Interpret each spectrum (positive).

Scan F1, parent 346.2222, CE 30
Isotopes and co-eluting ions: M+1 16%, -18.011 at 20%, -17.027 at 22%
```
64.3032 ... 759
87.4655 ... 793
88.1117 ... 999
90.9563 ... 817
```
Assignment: Tentative composition C17H32NO6+. This scan alone may not settle the call. Some main peaks are unassigned, so the spectrum may be mixed. Observed at 610 s.

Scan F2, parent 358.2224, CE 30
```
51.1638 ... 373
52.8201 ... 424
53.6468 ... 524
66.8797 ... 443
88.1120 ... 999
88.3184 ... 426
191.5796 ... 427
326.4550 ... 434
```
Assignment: Tentative composition C18H32NO6+. This ion alone may not settle the call. Some main peaks are unassigned, so the spectrum may be mixed. The spectrum may be mixed. Observed at 613 s.

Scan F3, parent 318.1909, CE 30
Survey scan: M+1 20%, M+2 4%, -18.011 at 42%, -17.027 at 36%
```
97.0651 ... 999 C6H9O+
99.0439 ... 745 C5H7O2+
101.0596 ... 682 C5H9O2+
116.1029 ... 485
223.7492 ... 489
294.6868 ... 499
```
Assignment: Ion formula C15H28NO6+; adduct and structure open. This scan alone may not settle the call. Confidence 0.93. Observed at 611 s.

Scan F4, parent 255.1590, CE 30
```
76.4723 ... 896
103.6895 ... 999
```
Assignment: Tentative composition C14H23O4+. This scan alone may not settle the call. Some main peaks are unassigned, so the spectrum may be mixed. The spectrum may be mixed. Observed at 610 s.

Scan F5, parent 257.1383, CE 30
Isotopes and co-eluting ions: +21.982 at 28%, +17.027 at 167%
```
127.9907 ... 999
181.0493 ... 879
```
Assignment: Tentative composition C13H21O5+. This ion alone may not settle the call. Observed at 610 s.

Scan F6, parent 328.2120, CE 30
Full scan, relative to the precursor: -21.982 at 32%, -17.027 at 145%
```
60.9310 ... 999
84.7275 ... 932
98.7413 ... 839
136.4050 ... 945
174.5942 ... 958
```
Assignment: Tentative composition C17H30NO5+. This ion alone may not settle the call. Some main peaks are unassigned, so the spectrum may be mixed. Observed at 610 s.

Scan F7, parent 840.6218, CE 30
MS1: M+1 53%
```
184.0732 ... 999 C5H15NO4P+
782.5744 ... 64
```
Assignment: Tentative composition C46H87N3O8P+. This ion alone may not settle the call. Confidence 0.53. Observed at 611 s.

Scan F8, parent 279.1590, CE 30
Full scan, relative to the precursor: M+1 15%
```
149.0231 ... 999 C8H5O3+
```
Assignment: Ion formula C16H23O4+; adduct and structure open. Class: Benzene and substituted derivatives. This scan alone may not settle the call. Confidence 0.98. Observed at 610 s.
Candidates for C16H22O4 [M+H]+, with the chance of each: Dibutyl phthalate, CCCCOC(=O)c1ccccc1C(=O)OCCCC, p=0.23; Diisobutyl phthalate, CC(C)COC(=O)c1ccccc1C(=O)OCC(C)C, p=0.04; Octyl hydrogen phthalate, CCCCCCCCOC(=O)c1ccccc1C(=O)O, p=0.03; not listed, p=0.70

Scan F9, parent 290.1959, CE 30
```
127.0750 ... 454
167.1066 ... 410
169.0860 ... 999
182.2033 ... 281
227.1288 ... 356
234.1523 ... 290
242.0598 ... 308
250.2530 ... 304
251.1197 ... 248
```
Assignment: Tentative composition C14H28NO5+. This scan alone may not settle the call. Some main peaks are unassigned, so the spectrum may be mixed. The spectrum may be mixed. Observed at 613 s.

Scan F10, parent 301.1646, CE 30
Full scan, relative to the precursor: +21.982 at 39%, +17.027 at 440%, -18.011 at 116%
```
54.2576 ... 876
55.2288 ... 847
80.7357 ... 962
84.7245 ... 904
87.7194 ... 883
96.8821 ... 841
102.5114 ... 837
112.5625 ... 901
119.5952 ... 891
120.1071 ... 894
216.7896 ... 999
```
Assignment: Tentative composition C15H25O6+. This ion alone may not settle the call. Some main peaks are unassigned, so the spectrum may be mixed. Observed at 610 s.

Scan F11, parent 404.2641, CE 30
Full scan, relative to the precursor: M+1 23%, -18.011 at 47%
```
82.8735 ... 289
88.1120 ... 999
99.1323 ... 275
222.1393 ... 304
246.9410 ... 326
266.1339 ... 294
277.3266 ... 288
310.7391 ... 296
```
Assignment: Tentative composition C20H38NO7+. This ion alone may not settle the call. Observed at 611 s.

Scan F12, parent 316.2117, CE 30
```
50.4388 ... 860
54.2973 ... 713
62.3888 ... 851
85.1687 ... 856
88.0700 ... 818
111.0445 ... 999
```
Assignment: Tentative composition C16H30NO5+. This scan alone may not settle the call. Some main peaks are unassigned, so the spectrum may be mixed. The spectrum may be mixed. Observed at 613 s.

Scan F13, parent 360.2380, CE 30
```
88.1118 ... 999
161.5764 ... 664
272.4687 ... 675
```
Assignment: Tentative composition C18H34NO6+. This scan alone may not settle the call. Some main peaks are unassigned, so the spectrum may be mixed. The spectrum may be mixed. Observed at 613 s.

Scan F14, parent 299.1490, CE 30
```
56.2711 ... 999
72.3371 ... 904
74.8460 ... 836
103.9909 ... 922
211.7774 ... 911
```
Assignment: Tentative composition C15H23O6+. This ion alone may not settle the call. Some main peaks are unassigned, so the spectrum may be mixed. The spectrum may be mixed. Observed at 610 s.

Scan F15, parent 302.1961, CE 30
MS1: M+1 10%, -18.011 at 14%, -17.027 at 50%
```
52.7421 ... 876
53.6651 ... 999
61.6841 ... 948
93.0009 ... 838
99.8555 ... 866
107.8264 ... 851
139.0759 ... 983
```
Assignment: Tentative composition C15H28NO5+. This scan alone may not settle the call. Some main peaks are unassigned, so the spectrum may be mixed. Observed at 612 s.

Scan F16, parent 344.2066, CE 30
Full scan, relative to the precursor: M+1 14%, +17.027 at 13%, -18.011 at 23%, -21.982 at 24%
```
75.2822 ... 786
88.1119 ... 999 C5H14N+
```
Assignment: Tentative composition C17H30NO6+. This ion alone may not settle the call. Confidence 0.82. Observed at 610 s.

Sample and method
Sample origin: Caenorhabditis elegans
MS platform: Thermo Orbitrap ID-X Tribrid
Study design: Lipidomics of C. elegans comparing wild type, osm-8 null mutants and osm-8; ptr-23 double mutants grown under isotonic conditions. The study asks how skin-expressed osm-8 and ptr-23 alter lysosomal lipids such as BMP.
Genotype: osm-8(dr170) mutant
Material: whole worms (day 1 adults)
Method: positive mode lipidomics, C18
Medium: NGM plates with OP50, 51 mM NaCl
Time: day 1 adult
Dataset: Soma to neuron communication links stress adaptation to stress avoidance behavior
